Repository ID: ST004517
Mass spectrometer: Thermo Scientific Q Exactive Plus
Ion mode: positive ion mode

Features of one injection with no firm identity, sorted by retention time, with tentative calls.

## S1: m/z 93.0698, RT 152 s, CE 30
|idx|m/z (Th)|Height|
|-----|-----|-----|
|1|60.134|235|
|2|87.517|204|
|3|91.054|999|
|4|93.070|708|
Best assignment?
Composition C7H9+; not identified further. A better scan would help confirm this.

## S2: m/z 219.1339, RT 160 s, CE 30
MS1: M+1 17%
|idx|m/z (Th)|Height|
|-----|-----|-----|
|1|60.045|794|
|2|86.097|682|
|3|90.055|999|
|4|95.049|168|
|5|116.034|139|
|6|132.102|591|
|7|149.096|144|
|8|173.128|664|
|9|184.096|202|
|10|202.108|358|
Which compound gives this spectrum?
Tentatively Serylleucine, CC(C)CC(NC(=O)C(N)CO)C(=O)O or a related isomer (C9H18N2O4, [M+H]+). Class: Carboxylic acids and derivatives.
Fragment ions: 60.045: C2H6NO+ | 86.097: C5H12N+ | 90.055: C3H8NO2+ | 95.049: C6H7O+ | 116.034: C4H6NO3+ | 132.102: C6H14NO2+ | 173.128: C8H17N2O2+ | 184.096: C9H14NO3+ | 202.108: C9H16NO4+
Structure candidates for C9H18N2O4 [M+H]+, most likely first: Serylleucine, CC(C)CC(NC(=O)C(N)CO)C(=O)O: 0.15 | Ser-Ile, CCC(C)C(NC(=O)C(N)CO)C(=O)O: 0.15 | something else: 0.70

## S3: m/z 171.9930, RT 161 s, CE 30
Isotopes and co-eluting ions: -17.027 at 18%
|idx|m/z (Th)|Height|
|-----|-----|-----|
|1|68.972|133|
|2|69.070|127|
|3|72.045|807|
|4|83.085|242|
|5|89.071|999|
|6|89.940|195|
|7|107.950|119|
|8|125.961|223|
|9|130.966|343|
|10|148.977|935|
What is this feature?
Likely inorganic or metal-containing ion.

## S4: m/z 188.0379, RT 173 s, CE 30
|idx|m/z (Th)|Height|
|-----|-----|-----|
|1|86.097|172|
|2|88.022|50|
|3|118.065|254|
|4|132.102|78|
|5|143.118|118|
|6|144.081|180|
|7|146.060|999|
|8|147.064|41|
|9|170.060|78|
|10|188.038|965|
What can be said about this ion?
Likely calcium adduct ion: CaC9H10NO+. The spectrum may be mixed.

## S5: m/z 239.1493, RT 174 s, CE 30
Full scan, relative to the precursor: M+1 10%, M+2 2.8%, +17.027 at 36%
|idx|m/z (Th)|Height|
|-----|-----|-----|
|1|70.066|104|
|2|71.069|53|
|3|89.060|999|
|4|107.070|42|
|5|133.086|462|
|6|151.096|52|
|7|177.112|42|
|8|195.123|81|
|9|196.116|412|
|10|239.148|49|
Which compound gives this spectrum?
Small ions: 89.060 C4H9O2+, 70.066 C4H8N+. Commonly read as 89.060 (polyethylene glycol unit), though other structures fit. No formula scored well. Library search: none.

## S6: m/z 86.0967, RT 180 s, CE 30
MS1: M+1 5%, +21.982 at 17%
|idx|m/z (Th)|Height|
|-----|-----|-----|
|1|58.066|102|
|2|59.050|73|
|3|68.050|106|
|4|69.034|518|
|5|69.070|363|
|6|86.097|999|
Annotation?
Composition C5H12N+; not identified further. A better scan would help confirm this.

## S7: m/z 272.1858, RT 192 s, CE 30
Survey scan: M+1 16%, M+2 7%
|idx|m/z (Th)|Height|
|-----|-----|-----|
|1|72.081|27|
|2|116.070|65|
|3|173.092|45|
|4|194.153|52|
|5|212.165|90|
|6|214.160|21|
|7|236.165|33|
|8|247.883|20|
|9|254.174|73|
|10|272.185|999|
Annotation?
Ion formula probably C14H26NO4+.
Fragment ions: 72.081: C4H10N+ | 116.070: C5H10NO2+ | 212.165: C12H22NO2+ | 236.165: C14H22NO2+ | 254.174: C14H24NO3+ | 272.185: C14H26NO4+ (precursor)

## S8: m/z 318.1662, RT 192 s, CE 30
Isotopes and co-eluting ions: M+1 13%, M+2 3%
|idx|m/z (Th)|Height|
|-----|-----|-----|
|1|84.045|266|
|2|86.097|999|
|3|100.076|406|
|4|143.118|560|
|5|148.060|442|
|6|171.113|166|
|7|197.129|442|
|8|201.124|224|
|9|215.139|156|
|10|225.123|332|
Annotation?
Ion C13H24N3O6+, likely [M+H]+ of C13H23N3O6; structure open. A better scan would help confirm this.
Fragment ions: 84.045: C4H6NO+ | 86.097: C5H12N+ | 100.076: C5H10NO+ | 143.118: C7H15N2O+ | 148.060: C5H10NO4+ | 171.113: C8H15N2O2+ | 197.129: C10H17N2O2+ | 201.124: C9H17N2O3+ | 215.139: C10H19N2O3+ | 225.123: C11H17N2O3+
Structure candidates for C13H23N3O6 [M+H]+, most likely first: Leu-Gly-Glu, CC(C)CC(N)C(=O)NCC(=O)NC(CCC(=O)O)C(=O)O: 0.09 | Ile-Gly-Glu, CCC(C)C(N)C(=O)NCC(=O)NC(CCC(=O)O)C(=O)O: 0.04 | something else: 0.87

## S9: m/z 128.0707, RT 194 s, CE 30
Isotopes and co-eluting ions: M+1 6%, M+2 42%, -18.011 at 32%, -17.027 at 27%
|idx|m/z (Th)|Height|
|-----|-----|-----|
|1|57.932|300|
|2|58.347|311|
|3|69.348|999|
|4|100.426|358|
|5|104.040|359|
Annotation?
Ion formula probably C6H10NO2+. Another ion of the same compound would help confirm this. Some main peaks are unassigned, so the spectrum may be mixed.

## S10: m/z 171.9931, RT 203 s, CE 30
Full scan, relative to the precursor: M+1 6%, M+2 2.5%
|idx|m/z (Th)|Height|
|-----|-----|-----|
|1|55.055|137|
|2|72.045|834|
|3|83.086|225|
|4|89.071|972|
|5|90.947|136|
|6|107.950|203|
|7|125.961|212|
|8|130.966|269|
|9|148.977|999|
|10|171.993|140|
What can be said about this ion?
Likely inorganic or metal-containing ion.

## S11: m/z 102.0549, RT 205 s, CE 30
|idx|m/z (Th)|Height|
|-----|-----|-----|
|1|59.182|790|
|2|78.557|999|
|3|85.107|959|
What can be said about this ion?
Ion formula probably C4H8NO2+. Another ion of the same compound would help confirm this. Some main peaks are unassigned, so the spectrum may be mixed. The spectrum may be mixed.

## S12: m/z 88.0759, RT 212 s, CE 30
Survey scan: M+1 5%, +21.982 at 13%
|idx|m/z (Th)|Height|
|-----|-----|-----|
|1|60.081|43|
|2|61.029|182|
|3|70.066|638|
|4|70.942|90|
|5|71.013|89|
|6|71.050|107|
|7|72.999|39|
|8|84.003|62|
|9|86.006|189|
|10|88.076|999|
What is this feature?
Ion C4H10NO+, likely [M+H]+ of C4H9NO; structure open.
Fragment ions: 60.081: C3H10N+ | 70.066: C4H8N+ | 71.050: C4H7O+ | 88.076: C4H10NO+ (precursor)

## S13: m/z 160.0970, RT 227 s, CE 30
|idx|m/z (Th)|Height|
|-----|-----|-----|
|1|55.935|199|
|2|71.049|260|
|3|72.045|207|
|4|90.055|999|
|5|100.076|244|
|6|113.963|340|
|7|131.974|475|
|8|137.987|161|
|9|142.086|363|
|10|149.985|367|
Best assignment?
Ion C7H14NO3+, likely [M+H]+ of C7H13NO3; structure open. Some main peaks are unassigned, so the spectrum may be mixed. The spectrum may be mixed.

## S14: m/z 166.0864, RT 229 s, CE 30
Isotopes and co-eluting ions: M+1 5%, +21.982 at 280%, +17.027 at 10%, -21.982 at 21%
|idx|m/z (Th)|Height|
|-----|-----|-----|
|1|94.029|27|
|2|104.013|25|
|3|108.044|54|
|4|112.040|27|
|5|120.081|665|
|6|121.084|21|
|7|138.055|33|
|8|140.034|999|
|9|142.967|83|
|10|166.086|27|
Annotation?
Composition C9H12NO2+; not identified further. Some main peaks are unassigned, so the spectrum may be mixed.

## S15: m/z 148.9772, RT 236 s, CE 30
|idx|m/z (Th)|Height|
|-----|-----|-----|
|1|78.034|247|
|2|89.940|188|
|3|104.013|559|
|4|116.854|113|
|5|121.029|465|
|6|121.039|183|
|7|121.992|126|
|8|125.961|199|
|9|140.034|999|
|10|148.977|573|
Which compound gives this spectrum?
Likely inorganic or metal-containing ion. A better scan would help confirm this. The spectrum may be mixed.

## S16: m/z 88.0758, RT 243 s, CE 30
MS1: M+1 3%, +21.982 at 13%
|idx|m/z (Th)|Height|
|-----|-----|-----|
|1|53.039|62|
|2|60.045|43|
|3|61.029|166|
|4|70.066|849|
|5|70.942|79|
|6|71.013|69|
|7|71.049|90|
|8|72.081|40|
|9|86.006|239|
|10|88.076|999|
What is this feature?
Ion C4H10NO+, likely [M+H]+ of C4H9NO; structure open.
Fragment ions: 53.039: C4H5+ | 60.045: C2H6NO+ | 70.066: C4H8N+ | 71.049: C4H7O+ | 88.076: C4H10NO+ (precursor)

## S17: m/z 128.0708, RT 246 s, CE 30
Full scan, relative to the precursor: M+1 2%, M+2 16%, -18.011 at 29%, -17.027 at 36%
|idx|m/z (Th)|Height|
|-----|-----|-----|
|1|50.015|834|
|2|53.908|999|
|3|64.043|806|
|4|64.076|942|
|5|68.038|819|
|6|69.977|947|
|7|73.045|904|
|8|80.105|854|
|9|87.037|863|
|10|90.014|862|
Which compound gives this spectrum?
Ion formula probably C6H10NO2+. Another ion of the same compound would help confirm this. Some main peaks are unassigned, so the spectrum may be mixed.

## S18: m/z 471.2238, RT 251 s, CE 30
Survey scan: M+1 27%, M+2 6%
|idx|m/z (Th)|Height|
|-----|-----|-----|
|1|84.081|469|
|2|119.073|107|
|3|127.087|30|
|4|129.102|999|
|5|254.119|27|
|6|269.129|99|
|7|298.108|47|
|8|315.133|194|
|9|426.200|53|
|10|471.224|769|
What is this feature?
Ion C24H31N4O6+, likely [M+H]+ of C24H30N4O6; structure open. Class: Carboxylic acids and derivatives.
Fragment ions: 84.081: C5H10N+ | 119.073: C8H9N+• | 129.102: C6H13N2O+ | 269.129: C16H17N2O2+ | 298.108: C17H16NO4+ | 315.133: C17H19N2O4+ | 471.224: C24H31N4O6+ (precursor)

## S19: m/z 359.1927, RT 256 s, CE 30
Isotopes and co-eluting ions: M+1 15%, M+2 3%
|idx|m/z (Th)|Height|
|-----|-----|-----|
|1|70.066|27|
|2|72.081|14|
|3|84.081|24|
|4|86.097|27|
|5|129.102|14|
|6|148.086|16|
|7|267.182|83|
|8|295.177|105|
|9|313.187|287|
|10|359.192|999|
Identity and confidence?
Ion formula probably C15H27N4O6+. Another ion of the same compound would help confirm this.
Fragment ions: 70.066: C4H8N+ | 72.081: C4H10N+ | 84.081: C5H10N+ | 86.097: C5H12N+ | 129.102: C6H13N2O+ | 148.086: C8H10N3+ | 267.182: C13H23N4O2+ | 295.177: C14H23N4O3+ | 313.187: C14H25N4O4+ | 359.192: C15H27N4O6+ (precursor)

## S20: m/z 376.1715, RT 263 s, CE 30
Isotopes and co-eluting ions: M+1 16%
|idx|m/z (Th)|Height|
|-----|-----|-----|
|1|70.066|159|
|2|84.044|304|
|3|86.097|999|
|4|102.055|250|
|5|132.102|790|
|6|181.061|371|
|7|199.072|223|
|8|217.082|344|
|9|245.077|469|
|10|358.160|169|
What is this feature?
Tentatively Glu-Asp-Ile, CCC(C)C(NC(=O)C(CC(=O)O)NC(=O)C(N)CCC(=O)O)C(=O)O or a related isomer (C15H25N3O8, [M+H]+). Class: Polypeptides.
Fragment ions: 70.066: C4H8N+ | 84.044: C4H6NO+ | 86.097: C5H12N+ | 102.055: C4H8NO2+ | 132.102: C6H14NO2+ | 181.061: C8H9N2O3+ | 199.072: C8H11N2O4+ | 217.082: C8H13N2O5+ | 245.077: C9H13N2O6+ | 358.160: C15H24N3O7+
Structure candidates for C15H25N3O8 [M+H]+, most likely first: Glu-Asp-Ile, CCC(C)C(NC(=O)C(CC(=O)O)NC(=O)C(N)CCC(=O)O)C(=O)O: 0.14 | Glu-Asp-Leu, CC(C)CC(NC(=O)C(CC(=O)O)NC(=O)C(N)CCC(=O)O)C(=O)O: 0.08 | something else: 0.78

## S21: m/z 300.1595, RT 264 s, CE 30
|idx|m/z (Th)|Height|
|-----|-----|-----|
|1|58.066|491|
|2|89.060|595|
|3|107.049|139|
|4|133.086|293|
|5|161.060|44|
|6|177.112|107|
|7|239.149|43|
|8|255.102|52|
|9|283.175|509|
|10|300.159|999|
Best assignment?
Likely Codeine, COc1ccc2c3c1OC1C(O)C=CC4C(C2)N(C)CCC341 (C18H21NO3, [M+H]+). The spectrum may be mixed.
Fragment ions: 58.066: C3H8N+ | 107.049: C7H7O+ hydroxybenzyl | 161.060: C10H9O2+ | 255.102: C16H15O3+ | 300.159: C18H22NO3+ (precursor)
Structure candidates for C18H21NO3 [M+H]+, most likely first: Codeine, COc1ccc2c3c1OC1C(O)C=CC4C(C2)N(C)CCC341: 0.72 | Pseudocodeine, COc1ccc2c3c1OC1C=CC(O)C4C(C2)N(C)CCC314: 0.05 | something else: 0.23

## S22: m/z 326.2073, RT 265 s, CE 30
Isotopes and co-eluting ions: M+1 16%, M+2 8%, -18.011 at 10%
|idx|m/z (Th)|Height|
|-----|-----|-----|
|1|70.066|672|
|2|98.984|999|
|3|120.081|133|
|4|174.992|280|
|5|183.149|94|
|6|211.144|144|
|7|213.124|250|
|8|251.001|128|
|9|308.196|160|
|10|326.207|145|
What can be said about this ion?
Ion C16H28N3O4+, likely [M+H]+ of C16H27N3O4; structure open.

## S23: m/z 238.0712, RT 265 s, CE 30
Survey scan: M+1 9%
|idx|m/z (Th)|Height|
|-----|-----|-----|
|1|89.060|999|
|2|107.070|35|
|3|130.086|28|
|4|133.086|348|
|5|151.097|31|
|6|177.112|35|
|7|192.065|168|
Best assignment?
Composition C11H12NO5+; not identified further. A better scan would help confirm this.

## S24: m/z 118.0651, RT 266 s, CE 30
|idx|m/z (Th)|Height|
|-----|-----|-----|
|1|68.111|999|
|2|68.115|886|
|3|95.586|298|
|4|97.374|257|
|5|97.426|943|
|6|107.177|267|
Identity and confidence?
Composition C8H8N+; not identified further. Possibly formed in the source. Some main peaks are unassigned, so the spectrum may be mixed. The spectrum may be mixed.

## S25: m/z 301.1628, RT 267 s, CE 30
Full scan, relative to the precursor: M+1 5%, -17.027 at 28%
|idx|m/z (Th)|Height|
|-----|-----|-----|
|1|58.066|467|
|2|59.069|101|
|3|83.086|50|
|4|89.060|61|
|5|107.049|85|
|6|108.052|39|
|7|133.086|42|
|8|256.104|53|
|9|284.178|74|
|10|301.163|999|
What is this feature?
Likely Codeine, COc1ccc2c3c1OC1C(O)C=CC4C(C2)N(C)CCC341 (C18H21NO3, [M+H]+). What was isolated is the M+1 isotope of that ion.

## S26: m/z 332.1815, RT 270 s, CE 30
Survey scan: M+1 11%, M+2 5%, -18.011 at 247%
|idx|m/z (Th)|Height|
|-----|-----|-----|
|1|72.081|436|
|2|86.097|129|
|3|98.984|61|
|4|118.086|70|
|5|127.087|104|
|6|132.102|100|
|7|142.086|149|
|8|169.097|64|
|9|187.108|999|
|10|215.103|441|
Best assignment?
Tentatively Asp-Val-Val, CC(C)C(NC(=O)C(NC(=O)C(N)CC(=O)O)C(C)C)C(=O)O or a related isomer (C14H25N3O6, [M+H]+). Class: Polypeptides.
Fragment ions: 72.081: C4H10N+ | 86.097: C5H12N+ | 118.086: C5H12NO2+ | 127.087: C6H11N2O+ | 132.102: C6H14NO2+ | 142.086: C7H12NO2+ | 169.097: C8H13N2O2+ | 187.108: C8H15N2O3+ | 215.103: C9H15N2O4+
Structure candidates for C14H25N3O6 [M+H]+, most likely first: Asp-Val-Val, CC(C)C(NC(=O)C(NC(=O)C(N)CC(=O)O)C(C)C)C(=O)O: 0.63 | something else: 0.37

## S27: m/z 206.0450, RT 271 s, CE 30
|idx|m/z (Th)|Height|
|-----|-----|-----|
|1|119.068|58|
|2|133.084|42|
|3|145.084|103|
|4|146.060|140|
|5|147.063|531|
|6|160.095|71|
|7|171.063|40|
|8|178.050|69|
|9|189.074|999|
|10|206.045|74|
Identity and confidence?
Ion formula probably C10H8NO4+. The call may need more than this one scan. Some main peaks are unassigned, so the spectrum may be mixed. The spectrum may be mixed.

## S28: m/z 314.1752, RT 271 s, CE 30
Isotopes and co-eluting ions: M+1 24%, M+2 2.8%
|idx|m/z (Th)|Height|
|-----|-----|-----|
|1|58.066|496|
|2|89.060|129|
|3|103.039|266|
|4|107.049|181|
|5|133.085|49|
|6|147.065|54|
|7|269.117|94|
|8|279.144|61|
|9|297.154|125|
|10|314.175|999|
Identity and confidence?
Tentatively Lotusine, COc1cc2c(cc1O)CC[N+](C)(C)C2Cc1ccc(O)cc1 or a related isomer (C19H24NO3, [M]+). Class: Isoquinolines and derivatives.
Fragment ions: 58.066: C3H8N+ | 103.039: C4H7O3+ | 107.049: C7H7O+ | 269.117: C17H17O3+ | 314.175: C19H24NO3+ (precursor)
Structure candidates for C19H24NO3 [M]+, most likely first: Lotusine, COc1cc2c(cc1O)CC[N+](C)(C)C2Cc1ccc(O)cc1: 0.07 | Oblongine, COc1ccc2c(c1O)C(Cc1ccc(O)cc1)[N+](C)(C)CC2: 0.07 | something else: 0.86

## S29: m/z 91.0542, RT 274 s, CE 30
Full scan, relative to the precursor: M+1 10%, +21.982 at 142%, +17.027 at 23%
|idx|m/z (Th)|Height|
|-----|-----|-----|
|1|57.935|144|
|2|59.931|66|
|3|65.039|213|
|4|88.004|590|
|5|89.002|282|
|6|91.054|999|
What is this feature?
Ion formula probably C7H7+. A better scan would help confirm this.

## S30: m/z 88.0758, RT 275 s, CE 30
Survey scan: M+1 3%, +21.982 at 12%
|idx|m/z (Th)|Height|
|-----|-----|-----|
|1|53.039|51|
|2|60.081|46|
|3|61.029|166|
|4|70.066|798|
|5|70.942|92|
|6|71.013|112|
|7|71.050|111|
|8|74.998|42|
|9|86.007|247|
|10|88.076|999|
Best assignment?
Ion C4H10NO+, likely [M+H]+ of C4H9NO; structure open. A better scan would help confirm this.
Fragment ions: 53.039: C4H5+ | 60.081: C3H10N+ | 70.066: C4H8N+ | 71.050: C4H7O+ | 88.076: C4H10NO+ (precursor)
